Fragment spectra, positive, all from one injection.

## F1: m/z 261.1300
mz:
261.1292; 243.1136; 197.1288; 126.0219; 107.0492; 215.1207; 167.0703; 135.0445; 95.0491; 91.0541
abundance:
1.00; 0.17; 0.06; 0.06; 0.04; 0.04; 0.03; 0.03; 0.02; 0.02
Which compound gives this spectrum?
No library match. Formula: undetermined. Fragments with one fitting formula: 107.0492 C7H7O+, 95.0491 C6H7O+, 91.0541 C7H7+. RT 2.7 min.

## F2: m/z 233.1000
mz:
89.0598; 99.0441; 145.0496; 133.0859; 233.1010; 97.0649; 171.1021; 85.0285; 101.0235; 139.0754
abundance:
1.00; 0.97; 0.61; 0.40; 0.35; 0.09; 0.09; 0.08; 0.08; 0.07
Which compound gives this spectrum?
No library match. Formula: undetermined. Fragments with one fitting formula: 133.0859 C6H13O3+, 97.0649 C6H9O+, 89.0598 C4H9O2+. RT 2.8 min.

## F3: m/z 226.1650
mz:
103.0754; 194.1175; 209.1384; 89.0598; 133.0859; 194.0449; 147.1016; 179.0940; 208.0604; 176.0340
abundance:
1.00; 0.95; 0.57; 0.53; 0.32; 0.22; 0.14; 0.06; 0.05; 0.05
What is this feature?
[M+NH4]+ of C9H20O5; a weak lead is COCCOCCOCCOCCO or something close to it. Confidence 0.50. RT 2.8 min.
Candidates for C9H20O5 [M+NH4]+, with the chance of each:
- COCCOCCOCCOCCO 41%
- other 59%
Peak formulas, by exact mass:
- 89.0598 C4H9O2+
- 103.0754 C5H11O2+
- 133.0859 C6H13O3+ loss of C3H11NO2
- 147.1016 C7H15O3+ loss of C2H9NO2
- 209.1384 C9H21O5+ loss of NH3

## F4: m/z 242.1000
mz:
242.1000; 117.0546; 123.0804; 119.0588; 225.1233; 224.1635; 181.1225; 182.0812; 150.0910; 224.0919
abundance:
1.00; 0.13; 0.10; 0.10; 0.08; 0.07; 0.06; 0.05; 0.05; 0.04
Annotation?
Ion formula probably C9H17NNaO5+. This scan alone may not settle the call. Confidence 0.71. RT 2.8 min.
Peak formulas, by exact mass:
- 117.0546 C5H9O3+
- 123.0804 C8H11O+
- 150.0910 C9H12NO+ loss of H5NaO4
- 182.0812 C9H12NO3+ loss of H5NaO2
- 242.1000 C9H17NNaO5+ (precursor)

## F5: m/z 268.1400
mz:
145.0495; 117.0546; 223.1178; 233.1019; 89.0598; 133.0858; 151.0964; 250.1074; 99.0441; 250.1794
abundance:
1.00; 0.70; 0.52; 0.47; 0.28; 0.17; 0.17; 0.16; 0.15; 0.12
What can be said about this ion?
Ion formula probably C10H22NO7+. This scan alone may not settle the call. Confidence 0.54. RT 2.8 min.
Peak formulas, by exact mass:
- 89.0598 C4H9O2+
- 99.0441 C5H7O2+
- 117.0546 C5H9O3+
- 133.0858 C6H13O3+
- 145.0495 C6H9O4+
- 151.0964 C6H15O4+
- 223.1178 C9H19O6+ loss of CH3NO
- 233.1019 C10H17O6+ loss of H2O + NH3

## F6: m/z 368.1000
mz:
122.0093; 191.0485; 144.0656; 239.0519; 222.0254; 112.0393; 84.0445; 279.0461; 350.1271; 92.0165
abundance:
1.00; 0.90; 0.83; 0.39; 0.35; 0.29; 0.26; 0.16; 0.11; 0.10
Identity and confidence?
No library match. Candidate ion formulas, none certain: C17H22NO4S2+ (77% of fragment height). Fragments with one fitting formula: 144.0656 C6H10NO3+, 112.0393 C5H6NO2+, 84.0445 C4H6NO+. RT 2.8 min.

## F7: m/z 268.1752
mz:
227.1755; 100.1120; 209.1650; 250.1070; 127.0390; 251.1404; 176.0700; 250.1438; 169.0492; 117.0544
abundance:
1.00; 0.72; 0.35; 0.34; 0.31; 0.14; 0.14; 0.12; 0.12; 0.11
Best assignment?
Ion formula probably C11H26NO6+. This scan alone may not settle the call. RT 2.9 min.

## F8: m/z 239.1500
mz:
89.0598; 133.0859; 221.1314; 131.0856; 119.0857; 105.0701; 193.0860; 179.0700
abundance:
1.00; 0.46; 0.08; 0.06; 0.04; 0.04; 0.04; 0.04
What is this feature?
[M+H]+ of C10H22O6; best candidate, uncertain: pentaethylene glycol, OCCOCCOCCOCCOCCO. This scan alone may not settle the call. Confidence 0.69. RT 2.9 min.
Candidates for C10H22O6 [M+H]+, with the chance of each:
- pentaethylene glycol, OCCOCCOCCOCCOCCO 69%
- other 31%
Peak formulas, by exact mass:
- 89.0598 C4H9O2+
- 105.0701 C8H9+
- 119.0857 C9H11+
- 131.0856 C10H11+
- 133.0859 C6H13O3+

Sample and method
Source given for the study: environmental samples
MS platform: Q Exactive
Run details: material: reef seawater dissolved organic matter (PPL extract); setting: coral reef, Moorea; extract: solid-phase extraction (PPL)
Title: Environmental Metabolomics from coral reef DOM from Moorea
